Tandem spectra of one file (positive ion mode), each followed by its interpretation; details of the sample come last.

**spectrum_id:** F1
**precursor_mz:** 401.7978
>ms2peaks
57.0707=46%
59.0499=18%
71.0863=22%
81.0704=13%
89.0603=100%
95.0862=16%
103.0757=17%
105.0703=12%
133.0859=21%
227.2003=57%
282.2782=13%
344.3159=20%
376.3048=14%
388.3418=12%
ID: Low-mass fragments fit 105.0703 C8H9+, 103.0757 C5H11O2+, 95.0862 C7H11+, 89.0603 C4H9O2+, 81.0704 C6H9+, 71.0863 C5H11+, 59.0499 C3H7O+, 57.0707 C4H9+. Formula: undetermined. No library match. RT = 1556 s

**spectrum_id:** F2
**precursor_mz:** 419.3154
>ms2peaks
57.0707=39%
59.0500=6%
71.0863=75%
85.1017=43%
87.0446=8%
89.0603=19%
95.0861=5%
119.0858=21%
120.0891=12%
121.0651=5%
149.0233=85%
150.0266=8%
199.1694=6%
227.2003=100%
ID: Low-mass fragments fit 119.0858 C9H11+, 95.0861 C7H11+, 89.0603 C4H9O2+, 87.0446 C4H7O2+, 85.1017 C6H13+, 71.0863 C5H11+, 59.0500 C3H7O+, 57.0707 C4H9+. Formula: undetermined. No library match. RT = 1544 s

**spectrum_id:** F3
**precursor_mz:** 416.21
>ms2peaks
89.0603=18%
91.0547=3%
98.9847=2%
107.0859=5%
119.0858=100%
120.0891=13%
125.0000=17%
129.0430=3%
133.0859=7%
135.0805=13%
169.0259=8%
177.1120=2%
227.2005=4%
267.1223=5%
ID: Low-mass fragments fit 119.0858 C9H11+, 107.0859 C8H11+, 89.0603 C4H9O2+. Formula: undetermined. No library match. RT = 1548 s

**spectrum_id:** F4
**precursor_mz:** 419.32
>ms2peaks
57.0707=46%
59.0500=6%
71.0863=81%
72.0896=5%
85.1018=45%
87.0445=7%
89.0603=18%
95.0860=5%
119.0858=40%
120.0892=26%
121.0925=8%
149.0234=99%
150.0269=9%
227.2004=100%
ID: Low-mass fragments fit 119.0858 C9H11+, 95.0860 C7H11+, 89.0603 C4H9O2+, 87.0445 C4H7O2+, 85.1018 C6H13+, 71.0863 C5H11+, 59.0500 C3H7O+, 57.0707 C4H9+. Formula: undetermined. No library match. RT = 1533 s

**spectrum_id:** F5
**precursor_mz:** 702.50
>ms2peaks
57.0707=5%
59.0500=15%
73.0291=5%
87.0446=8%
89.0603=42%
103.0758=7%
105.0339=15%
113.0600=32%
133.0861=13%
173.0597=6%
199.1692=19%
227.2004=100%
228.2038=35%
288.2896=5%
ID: Low-mass fragments fit 113.0600 C6H9O2+, 103.0758 C5H11O2+, 89.0603 C4H9O2+, 87.0446 C4H7O2+, 73.0291 C3H5O2+, 59.0500 C3H7O+, 57.0707 C4H9+. Formula: undetermined. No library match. RT = 1553 s

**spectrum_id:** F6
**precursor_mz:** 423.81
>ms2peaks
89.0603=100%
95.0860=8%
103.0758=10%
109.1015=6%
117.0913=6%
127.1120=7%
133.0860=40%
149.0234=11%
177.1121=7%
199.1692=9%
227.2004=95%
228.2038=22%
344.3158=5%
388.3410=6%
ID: Low-mass fragments fit 117.0913 C6H13O2+, 109.1015 C8H13+, 103.0758 C5H11O2+, 95.0860 C7H11+, 89.0603 C4H9O2+. Formula: undetermined. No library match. RT = 1534 s

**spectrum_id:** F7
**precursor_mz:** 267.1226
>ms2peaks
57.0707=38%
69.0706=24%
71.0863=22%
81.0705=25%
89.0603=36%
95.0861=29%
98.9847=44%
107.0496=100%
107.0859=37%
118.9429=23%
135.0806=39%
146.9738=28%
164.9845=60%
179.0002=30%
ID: Low-mass fragments fit 107.0859 C8H11+, 107.0496 C7H7O+, 95.0861 C7H11+, 89.0603 C4H9O2+, 81.0705 C6H9+, 71.0863 C5H11+, 69.0706 C5H9+, 57.0707 C4H9+. Formula: undetermined. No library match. RT = 1533 s

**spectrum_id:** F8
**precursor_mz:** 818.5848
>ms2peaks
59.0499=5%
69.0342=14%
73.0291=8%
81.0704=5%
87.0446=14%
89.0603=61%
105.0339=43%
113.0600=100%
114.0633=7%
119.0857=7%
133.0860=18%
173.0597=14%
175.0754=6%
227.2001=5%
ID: Low-mass fragments fit 119.0857 C9H11+, 113.0600 C6H9O2+, 89.0603 C4H9O2+, 87.0446 C4H7O2+, 73.0291 C3H5O2+, 69.0342 C4H5O+, 59.0499 C3H7O+. Formula: undetermined. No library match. RT = 1543 s

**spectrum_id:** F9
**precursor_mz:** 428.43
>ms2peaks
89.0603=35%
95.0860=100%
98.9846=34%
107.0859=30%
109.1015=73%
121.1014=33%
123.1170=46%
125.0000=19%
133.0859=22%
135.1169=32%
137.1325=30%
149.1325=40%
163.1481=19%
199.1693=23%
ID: Low-mass fragments fit 149.1325 C11H17+, 137.1325 C10H17+, 135.1169 C10H15+, 123.1170 C9H15+, 121.1014 C9H13+, 109.1015 C8H13+, 107.0859 C8H11+, 95.0860 C7H11+, 89.0603 C4H9O2+. Formula: undetermined. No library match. RT = 1540 s

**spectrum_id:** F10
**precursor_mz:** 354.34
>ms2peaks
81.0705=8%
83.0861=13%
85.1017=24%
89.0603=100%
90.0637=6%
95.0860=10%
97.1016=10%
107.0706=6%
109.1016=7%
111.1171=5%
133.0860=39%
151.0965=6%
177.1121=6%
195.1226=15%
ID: Low-mass fragments fit 111.1171 C8H15+, 109.1016 C8H13+, 107.0706 C4H11O3+, 97.1016 C7H13+, 95.0860 C7H11+, 89.0603 C4H9O2+, 85.1017 C6H13+, 83.0861 C6H11+, 81.0705 C6H9+. Formula: undetermined. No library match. RT = 1546 s

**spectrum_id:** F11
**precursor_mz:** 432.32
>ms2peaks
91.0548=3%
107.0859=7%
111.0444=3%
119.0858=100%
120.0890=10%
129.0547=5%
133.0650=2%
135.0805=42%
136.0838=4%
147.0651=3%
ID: Low-mass fragments fit 119.0858 C9H11+, 107.0859 C8H11+. Formula: undetermined. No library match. RT = 1538 s

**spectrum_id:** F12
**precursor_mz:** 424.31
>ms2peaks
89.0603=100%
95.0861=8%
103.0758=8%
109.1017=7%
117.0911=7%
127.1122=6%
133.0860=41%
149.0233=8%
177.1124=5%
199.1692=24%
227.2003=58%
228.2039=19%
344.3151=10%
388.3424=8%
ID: Low-mass fragments fit 127.1122 C8H15O+, 109.1017 C8H13+, 103.0758 C5H11O2+, 95.0861 C7H11+, 89.0603 C4H9O2+. Formula: undetermined. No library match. RT = 1539 s

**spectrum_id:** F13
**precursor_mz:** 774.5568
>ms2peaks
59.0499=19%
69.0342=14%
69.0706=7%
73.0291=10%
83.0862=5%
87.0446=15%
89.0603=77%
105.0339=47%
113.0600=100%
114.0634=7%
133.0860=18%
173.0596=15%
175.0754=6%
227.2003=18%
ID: Low-mass fragments fit 113.0600 C6H9O2+, 89.0603 C4H9O2+, 87.0446 C4H7O2+, 83.0862 C6H11+, 73.0291 C3H5O2+, 69.0706 C5H9+, 69.0342 C4H5O+, 59.0499 C3H7O+. Formula: undetermined. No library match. RT = 1559 s

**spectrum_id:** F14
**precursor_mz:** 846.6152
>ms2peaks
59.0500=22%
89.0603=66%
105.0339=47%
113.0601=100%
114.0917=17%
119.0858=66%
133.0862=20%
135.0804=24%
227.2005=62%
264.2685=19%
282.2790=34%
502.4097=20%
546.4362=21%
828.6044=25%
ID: Low-mass fragments fit 119.0858 C9H11+, 114.0917 C6H12NO+, 113.0601 C6H9O2+, 89.0603 C4H9O2+, 59.0500 C3H7O+. Formula: undetermined. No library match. RT = 1547 s

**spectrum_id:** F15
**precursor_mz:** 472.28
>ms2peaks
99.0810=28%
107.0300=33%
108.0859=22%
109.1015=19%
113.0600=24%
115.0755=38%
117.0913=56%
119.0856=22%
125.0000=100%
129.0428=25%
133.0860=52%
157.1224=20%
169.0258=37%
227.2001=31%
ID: Low-mass fragments fit 119.0856 C9H11+, 117.0913 C6H13O2+, 113.0600 C6H9O2+, 109.1015 C8H13+, 99.0810 C6H11O+. Formula: undetermined. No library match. RT = 1558 s

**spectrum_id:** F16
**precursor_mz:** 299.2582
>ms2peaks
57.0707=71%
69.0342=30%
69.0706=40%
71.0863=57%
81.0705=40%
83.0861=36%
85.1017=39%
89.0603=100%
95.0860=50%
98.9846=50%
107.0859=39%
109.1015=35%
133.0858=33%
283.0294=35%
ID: Low-mass fragments fit 109.1015 C8H13+, 95.0860 C7H11+, 89.0603 C4H9O2+, 85.1017 C6H13+, 83.0861 C6H11+, 81.0705 C6H9+, 71.0863 C5H11+, 69.0706 C5H9+, 69.0342 C4H5O+, 57.0707 C4H9+. Formula: undetermined. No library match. RT = 1555 s

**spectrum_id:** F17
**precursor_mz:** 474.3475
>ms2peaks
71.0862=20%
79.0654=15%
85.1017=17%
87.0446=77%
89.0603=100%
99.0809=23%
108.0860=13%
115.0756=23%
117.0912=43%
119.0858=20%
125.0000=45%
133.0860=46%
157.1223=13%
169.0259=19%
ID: Low-mass fragments fit 119.0858 C9H11+, 117.0912 C6H13O2+, 115.0756 C6H11O2+, 99.0809 C6H11O+, 89.0603 C4H9O2+, 87.0446 C4H7O2+, 85.1017 C6H13+, 71.0862 C5H11+. Formula: undetermined. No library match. RT = 1558 s

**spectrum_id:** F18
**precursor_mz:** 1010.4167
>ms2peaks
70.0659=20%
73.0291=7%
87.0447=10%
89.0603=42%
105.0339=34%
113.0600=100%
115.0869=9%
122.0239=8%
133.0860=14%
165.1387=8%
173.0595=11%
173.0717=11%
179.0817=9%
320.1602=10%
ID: Low-mass fragments fit 165.1387 C10H17N2+, 115.0869 C5H11N2O+, 113.0600 C6H9O2+, 89.0603 C4H9O2+, 87.0447 C4H7O2+, 73.0291 C3H5O2+, 70.0659 C4H8N+. Formula: undetermined. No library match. RT = 1538 s

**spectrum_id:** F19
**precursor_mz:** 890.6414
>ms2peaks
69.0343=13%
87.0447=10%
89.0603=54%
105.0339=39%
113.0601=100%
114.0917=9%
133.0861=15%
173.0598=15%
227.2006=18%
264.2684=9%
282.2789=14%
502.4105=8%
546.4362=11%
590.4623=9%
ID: Low-mass fragments fit 114.0917 C6H12NO+, 113.0601 C6H9O2+, 89.0603 C4H9O2+, 87.0447 C4H7O2+, 69.0343 C4H5O+. Formula: undetermined. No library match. RT = 1534 s

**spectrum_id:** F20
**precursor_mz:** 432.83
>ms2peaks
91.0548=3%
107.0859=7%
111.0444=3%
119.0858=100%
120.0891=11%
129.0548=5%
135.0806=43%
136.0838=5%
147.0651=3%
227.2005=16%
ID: Low-mass fragments fit 119.0858 C9H11+, 107.0859 C8H11+. Formula: undetermined. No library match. RT = 1542 s

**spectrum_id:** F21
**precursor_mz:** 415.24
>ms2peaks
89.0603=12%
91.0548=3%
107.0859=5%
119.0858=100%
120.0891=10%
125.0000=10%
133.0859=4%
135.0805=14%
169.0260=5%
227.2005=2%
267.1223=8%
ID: Low-mass fragments fit 119.0858 C9H11+, 107.0859 C8H11+, 89.0603 C4H9O2+. Formula: undetermined. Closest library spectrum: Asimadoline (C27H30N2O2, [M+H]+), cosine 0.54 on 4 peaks; too weak to name it. RT = 1542 s

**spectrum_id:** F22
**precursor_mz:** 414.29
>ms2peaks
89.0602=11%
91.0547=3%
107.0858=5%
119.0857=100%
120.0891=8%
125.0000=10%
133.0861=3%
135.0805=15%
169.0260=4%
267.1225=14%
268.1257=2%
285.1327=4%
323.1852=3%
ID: Low-mass fragments fit 119.0857 C9H11+, 89.0602 C4H9O2+. Formula: undetermined. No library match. RT = 1541 s

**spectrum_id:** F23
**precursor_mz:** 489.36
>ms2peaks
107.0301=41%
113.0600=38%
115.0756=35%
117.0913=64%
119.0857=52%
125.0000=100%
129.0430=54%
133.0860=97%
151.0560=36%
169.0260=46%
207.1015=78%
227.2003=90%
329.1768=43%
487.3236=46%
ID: Low-mass fragments fit 119.0857 C9H11+, 117.0913 C6H13O2+, 115.0756 C6H11O2+, 113.0600 C6H9O2+. Formula: undetermined. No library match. RT = 1554 s

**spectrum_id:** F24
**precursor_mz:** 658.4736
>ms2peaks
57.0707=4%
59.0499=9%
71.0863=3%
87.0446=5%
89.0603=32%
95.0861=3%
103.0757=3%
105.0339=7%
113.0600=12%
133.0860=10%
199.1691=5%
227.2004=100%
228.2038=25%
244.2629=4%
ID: Low-mass fragments fit 113.0600 C6H9O2+, 89.0603 C4H9O2+, 87.0446 C4H7O2+, 59.0499 C3H7O+. Formula: undetermined. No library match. RT = 1552 s

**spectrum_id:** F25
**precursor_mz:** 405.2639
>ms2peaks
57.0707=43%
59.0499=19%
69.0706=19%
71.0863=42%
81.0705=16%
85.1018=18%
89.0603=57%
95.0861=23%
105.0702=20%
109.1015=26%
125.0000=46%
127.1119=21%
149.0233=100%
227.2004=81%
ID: Low-mass fragments fit 109.1015 C8H13+, 105.0702 C8H9+, 95.0861 C7H11+, 89.0603 C4H9O2+, 85.1018 C6H13+, 81.0705 C6H9+, 71.0863 C5H11+, 69.0706 C5H9+, 59.0499 C3H7O+, 57.0707 C4H9+. Formula: undetermined. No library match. RT = 1555 s

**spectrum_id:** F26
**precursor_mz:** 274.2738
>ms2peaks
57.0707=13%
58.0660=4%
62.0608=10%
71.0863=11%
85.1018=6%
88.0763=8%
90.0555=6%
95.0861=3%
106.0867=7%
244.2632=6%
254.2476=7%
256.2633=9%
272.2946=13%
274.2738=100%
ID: Low-mass fragments fit 106.0867 C4H12NO2+, 90.0555 C3H8NO2+, 88.0763 C4H10NO+, 85.1018 C6H13+, 71.0863 C5H11+, 62.0608 C2H8NO+, 58.0660 C3H8N+, 57.0707 C4H9+. Formula: undetermined. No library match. RT = 1557 s

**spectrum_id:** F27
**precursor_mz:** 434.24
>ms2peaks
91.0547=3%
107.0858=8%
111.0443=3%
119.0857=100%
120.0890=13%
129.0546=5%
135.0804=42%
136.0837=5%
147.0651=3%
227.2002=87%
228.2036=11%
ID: Low-mass fragments fit 119.0857 C9H11+, 107.0858 C8H11+. Formula: undetermined. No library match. RT = 1539 s

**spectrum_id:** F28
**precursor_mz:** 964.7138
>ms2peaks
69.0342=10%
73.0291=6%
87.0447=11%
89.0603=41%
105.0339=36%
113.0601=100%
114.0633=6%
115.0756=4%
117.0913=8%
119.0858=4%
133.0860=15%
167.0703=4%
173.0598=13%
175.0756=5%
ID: Low-mass fragments fit 117.0913 C6H13O2+, 113.0601 C6H9O2+, 89.0603 C4H9O2+, 87.0447 C4H7O2+, 73.0291 C3H5O2+, 69.0342 C4H5O+. Formula: undetermined. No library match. RT = 1545 s

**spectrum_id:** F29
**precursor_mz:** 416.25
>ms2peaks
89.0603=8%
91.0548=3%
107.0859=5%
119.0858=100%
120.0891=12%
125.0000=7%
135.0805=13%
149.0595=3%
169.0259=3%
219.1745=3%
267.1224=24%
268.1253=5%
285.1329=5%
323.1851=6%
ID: Low-mass fragments fit 119.0858 C9H11+, 89.0603 C4H9O2+. Formula: undetermined. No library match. RT = 1537 s

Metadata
Organism or sample type: Theonella swinhoei
Mass spectrometer: Q Exactive
Preparation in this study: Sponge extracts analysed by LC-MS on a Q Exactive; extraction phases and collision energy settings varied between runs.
Study: Theonella swinhoei (white chemotype)
MassIVE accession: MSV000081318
